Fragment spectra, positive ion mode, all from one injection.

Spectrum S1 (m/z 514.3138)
83.085 11 (C6H11+) | 100.113 100 (C6H14N+) | 107.085 10 (C8H11+) | 119.085 48 (C9H11+) | 248.019 15 (C11H6NO6+) | 261.022 51 | 304.053 14 | 415.208 39 (C24H31O6+ (loss of C6H13N)) | 468.120 16 | 514.315 17 (precursor)
Interpretation: Tentative composition C30H44NO6+. RT = 6.0 min

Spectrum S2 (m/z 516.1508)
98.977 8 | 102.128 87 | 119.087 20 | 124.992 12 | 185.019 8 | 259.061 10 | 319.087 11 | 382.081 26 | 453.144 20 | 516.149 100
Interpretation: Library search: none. No formula scored well. Low-mass fragments fit 102.128 C6H16N+. RT = 6.0 min

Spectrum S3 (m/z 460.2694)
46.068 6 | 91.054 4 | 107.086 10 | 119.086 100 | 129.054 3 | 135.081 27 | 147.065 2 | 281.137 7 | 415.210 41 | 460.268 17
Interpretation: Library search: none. Tentative formulas, best first: C26H38NO6+ 0.48. Precursor loses C2H7N to 415.210. Low-mass fragments fit 119.086 C9H11+, 107.086 C8H11+. RT = 6.0 min

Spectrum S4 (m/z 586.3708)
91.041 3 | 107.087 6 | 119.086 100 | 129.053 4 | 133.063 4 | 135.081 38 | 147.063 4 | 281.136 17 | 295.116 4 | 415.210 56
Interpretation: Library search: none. Tentative formulas, best first: C32H53NNaO7+ 0.12. Low-mass fragments fit 119.086 C9H11+, 107.087 C8H11+. RT = 6.1 min

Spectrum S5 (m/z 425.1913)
231.084 12 | 248.082 17 | 259.069 6 | 263.108 41 (C18H15O2+ (loss of C7H14O4)) | 276.078 18 | 277.085 15 (C18H13O3+ (loss of C7H16O3)) | 291.100 50 (C19H15O3+ (loss of C6H14O3)) | 293.083 15 (C18H13O4+ (loss of C7H16O2)) | 308.111 16 | 323.126 100 (C20H19O4+ (loss of C5H10O2))
Interpretation: Likely formula C25H28O6 ([M+H]+, ion C25H29O6+). RT = 6.1 min

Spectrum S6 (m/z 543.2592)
137.062 18 | 203.068 26 (C12H11O3+) | 215.070 77 (C13H11O3+) | 216.084 14 | 279.101 56 (C18H15O3+) | 307.096 60 (C19H15O4+) | 339.115 29 | 339.127 70 | 357.131 32 (C20H21O6+ (loss of C10H18O3)) | 441.189 100 (C25H29O7+ (loss of C5H10O2))
Interpretation: Tentative composition C30H39O9+. A better scan would help confirm this. RT = 6.1 min

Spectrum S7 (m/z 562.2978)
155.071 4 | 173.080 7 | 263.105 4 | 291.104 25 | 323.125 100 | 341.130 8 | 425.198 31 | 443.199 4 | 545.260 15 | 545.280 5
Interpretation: Tentative composition C30H44NO9+. Some main peaks are unassigned, so the spectrum may be mixed. RT = 6.1 min

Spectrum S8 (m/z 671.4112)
167.128 9 (C8H15N4+) | 195.114 17 (C10H15N2O2+) | 294.180 22 | 322.207 18 (C12H28N5O5+) | 393.249 29 (C20H33N4O4+) | 407.267 20 | 506.331 32 | 506.352 10 | 625.425 29 | 653.410 100
Interpretation: Likely formula C35H54N6O7 ([M+H]+, ion C35H55N6O7+). RT = 6.1 min

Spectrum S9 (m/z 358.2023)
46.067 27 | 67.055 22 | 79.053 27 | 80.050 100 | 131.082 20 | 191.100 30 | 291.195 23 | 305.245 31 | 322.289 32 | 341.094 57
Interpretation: Tentative composition C21H28NO4+. A better scan would help confirm this. Some main peaks are unassigned, so the spectrum may be mixed. RT = 6.1 min

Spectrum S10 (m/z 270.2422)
67.056 44 (C5H7+) | 69.070 46 (C5H9+) | 79.059 46 | 81.071 58 (C6H9+ (loss of C10H23NO2)) | 83.087 25 | 93.072 25 | 95.086 100 (C7H11+ (loss of C9H21NO2)) | 109.100 67 (C8H13+ (loss of C8H19NO2)) | 165.127 25 | 253.224 68
Interpretation: Likely formula C16H28O2 ([M+NH4]+, ion C16H32NO2+). A better scan would help confirm this. RT = 6.2 min

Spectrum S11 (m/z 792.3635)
69.035 16 (C4H5O+) | 155.069 28 (C8H11O3+) | 241.104 15 | 327.140 12 (C23H19O2+) | 345.147 5 (C23H21O3+) | 413.176 5 (C27H25O4+) | 499.224 8 | 517.230 5 (C24H37O12+) | 775.333 15 (C36H55O18+ (loss of NH3)) | 792.357 100 (precursor)
Interpretation: Tentative composition C36H58NO18+. RT = 6.2 min

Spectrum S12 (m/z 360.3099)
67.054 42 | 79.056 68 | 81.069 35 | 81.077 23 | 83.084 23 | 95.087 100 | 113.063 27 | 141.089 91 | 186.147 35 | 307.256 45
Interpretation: Tentative composition C20H42NO4+. A better scan would help confirm this. RT = 6.2 min

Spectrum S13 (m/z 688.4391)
195.114 9 (C10H15N2O2+) | 213.158 6 | 294.181 32 (C15H24N3O3+) | 379.273 6 | 407.266 32 | 506.326 12 | 506.346 12 | 625.411 7 (C34H53N6O5+ (loss of CH5NO2)) | 653.398 100 (C35H53N6O6+ (loss of H2O + NH3)) | 671.400 8
Interpretation: Tentative composition C35H58N7O7+. This ion alone may not settle the call. RT = 6.2 min

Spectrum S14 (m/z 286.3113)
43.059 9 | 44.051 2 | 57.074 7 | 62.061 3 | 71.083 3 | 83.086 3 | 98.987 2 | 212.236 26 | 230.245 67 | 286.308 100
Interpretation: Tentative composition C18H40NO+. The call may need more than this one scan. RT = 6.2 min

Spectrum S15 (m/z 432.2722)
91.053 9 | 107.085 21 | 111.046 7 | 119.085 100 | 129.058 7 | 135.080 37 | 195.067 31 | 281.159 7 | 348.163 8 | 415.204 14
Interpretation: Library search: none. No formula scored well. Low-mass fragments fit 119.085 C9H11+, 107.085 C8H11+. RT = 6.2 min

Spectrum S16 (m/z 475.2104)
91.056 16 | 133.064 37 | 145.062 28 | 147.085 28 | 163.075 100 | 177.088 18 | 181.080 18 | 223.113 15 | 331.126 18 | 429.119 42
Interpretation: The ion is C29H31O6+. This ion alone may not settle the call. RT = 6.2 min

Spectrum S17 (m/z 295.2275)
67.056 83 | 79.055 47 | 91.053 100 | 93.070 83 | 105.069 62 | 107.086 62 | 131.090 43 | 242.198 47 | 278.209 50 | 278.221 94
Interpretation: The ion is C18H31O3+. RT = 6.2 min

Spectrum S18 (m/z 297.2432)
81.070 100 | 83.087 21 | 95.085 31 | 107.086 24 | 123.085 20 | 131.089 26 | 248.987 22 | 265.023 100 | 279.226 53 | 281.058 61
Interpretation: Tentative composition C18H33O3+. Some main peaks are unassigned, so the spectrum may be mixed. RT = 6.2 min

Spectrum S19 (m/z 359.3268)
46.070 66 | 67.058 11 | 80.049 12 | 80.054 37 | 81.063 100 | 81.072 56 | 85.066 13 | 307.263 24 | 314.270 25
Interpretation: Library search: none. No formula scored well. Precursor loses C2H7N to 314.270. Low-mass fragments fit 85.066 C5H9O+. RT = 6.2 min

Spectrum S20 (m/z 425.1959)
203.084 10 (C16H11+) | 231.080 18 (C17H11O+ (loss of C8H18O5)) | 248.085 18 | 259.075 14 | 263.107 28 (C18H15O2+ (loss of C7H14O4)) | 291.101 48 (C19H15O3+ (loss of C6H14O3)) | 292.108 11 | 293.075 18 | 308.102 10 | 323.126 100 (C20H19O4+ (loss of C5H10O2))
Interpretation: Likely formula C25H28O6 ([M+H]+, ion C25H29O6+). RT = 6.2 min

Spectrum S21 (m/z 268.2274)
45.036 31 | 55.057 62 | 73.029 44 (C3H5O2+ (loss of C13H25N)) | 79.055 49 (C6H7+ (loss of C10H23NO2)) | 81.072 49 | 105.071 32 (C8H9+ (loss of C8H21NO2)) | 109.102 87 (C8H13+ (loss of C8H17NO2)) | 121.101 32 (C9H13+ (loss of C7H17NO2)) | 125.095 64 (C8H13O+ (loss of C8H17NO)) | 251.194 100
Interpretation: The ion is C16H30NO2+. RT = 6.2 min

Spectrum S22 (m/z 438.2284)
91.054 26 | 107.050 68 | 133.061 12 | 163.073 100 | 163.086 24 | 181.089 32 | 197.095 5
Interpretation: Tentative composition C26H32NO5+. RT = 6.2 min

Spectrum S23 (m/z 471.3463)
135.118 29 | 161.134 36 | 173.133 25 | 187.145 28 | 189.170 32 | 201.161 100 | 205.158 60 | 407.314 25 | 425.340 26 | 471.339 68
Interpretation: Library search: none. No formula scored well. Precursor loses CH2O2 to 425.340. Low-mass fragments fit 173.133 C13H17+, 135.118 C10H15+. RT = 6.3 min

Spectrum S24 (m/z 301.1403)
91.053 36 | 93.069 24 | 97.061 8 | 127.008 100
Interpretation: Tentative composition C16H22NaO4+. RT = 6.3 min

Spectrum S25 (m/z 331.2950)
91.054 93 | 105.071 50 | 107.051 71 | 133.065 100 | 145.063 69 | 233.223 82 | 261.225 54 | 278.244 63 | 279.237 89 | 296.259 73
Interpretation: The ion is C18H39N2O3+. This ion alone may not settle the call. RT = 6.3 min

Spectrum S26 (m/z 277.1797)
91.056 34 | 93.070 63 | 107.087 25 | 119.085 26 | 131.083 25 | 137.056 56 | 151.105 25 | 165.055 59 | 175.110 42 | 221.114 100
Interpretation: The ion is C17H25O3+. RT = 6.3 min

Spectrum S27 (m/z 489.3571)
147.116 31 (C11H15+) | 159.114 34 | 187.148 32 (C14H19+) | 189.161 25 | 201.162 65 (C15H21+) | 205.160 74 (C14H21O+) | 407.324 100 | 425.331 92 | 453.333 84 (C30H45O3+ (loss of 2 H2O)) | 471.345 72 (C30H47O4+ (loss of H2O))
Interpretation: Likely formula C30H48O5 ([M+H]+, ion C30H49O5+). RT = 6.3 min

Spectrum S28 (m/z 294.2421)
79.055 100 (C6H7+) | 81.071 83 (C6H9+) | 91.054 86 (C7H7+) | 93.071 53 (C7H9+) | 95.086 66 (C7H11+ (loss of C11H21NO2)) | 121.101 68 (C9H13+ (loss of C9H19NO2)) | 133.101 60 (C10H13+ (loss of C8H19NO2)) | 135.117 53 (C10H15+ (loss of C8H17NO2)) | 221.116 88 | 277.219 81
Interpretation: The ion is C18H32NO2+. A better scan would help confirm this. RT = 6.3 min

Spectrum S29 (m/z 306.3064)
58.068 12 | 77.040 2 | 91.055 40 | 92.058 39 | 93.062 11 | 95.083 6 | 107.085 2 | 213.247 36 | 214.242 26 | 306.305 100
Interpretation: Tentative composition C21H38N+. The selected precursor is its M+2 isotope peak. RT = 6.3 min

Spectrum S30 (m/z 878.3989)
69.035 4 | 155.070 22 (C8H11O3+) | 241.103 11 | 327.145 9 (C16H23O7+) | 413.176 4 (C27H25O4+) | 499.211 4 | 517.227 7 (C24H37O12+) | 603.269 6 (C28H43O14+) | 861.373 6 (C40H61O20+ (loss of NH3)) | 878.398 100 (precursor)
Interpretation: Tentative composition C40H64NO20+. RT = 6.3 min.
Chance of each structure for C40H60O20 [M+NH4]+: CC1CC(=O)OC(C)CC(=O)OC(C)CC(=O)OC(C)CC(=O)OC(C)CC(=O)OC(C)CC(=O)OC(C)CC(=O)OC(C)CC(=O)OC(C)CC(=O)OC(C)CC(=O)O1 (in silico) (0.15); other (0.85)

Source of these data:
Source given for the study: unidentified soil organisms
Instrument: TripleTOF 5600
Method: positive mode, TripleTOF 5600
Material: soil
Title: Nitrogen deposition soil samples
